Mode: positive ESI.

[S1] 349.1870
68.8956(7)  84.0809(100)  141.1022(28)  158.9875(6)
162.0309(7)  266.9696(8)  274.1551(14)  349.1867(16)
Mass differences fit C2H5NO2 to 274.1551. Low-mass fragments fit 84.0809 C5H10N+. Possible markers: 84.0809 (lysine or pipecolate immonium). Formula candidates: C17H25N4O4+ 0.18. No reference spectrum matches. RT = 2.1 min

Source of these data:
Sample origin: Mus musculus
Mass spectrometer: Q Exactive
Preparation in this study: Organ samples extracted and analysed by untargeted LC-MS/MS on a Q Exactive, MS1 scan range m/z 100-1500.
Sample metadata: sex: female
Dataset: ABX 3D Mouse Plates 22-28
Keywords: 3DMouse
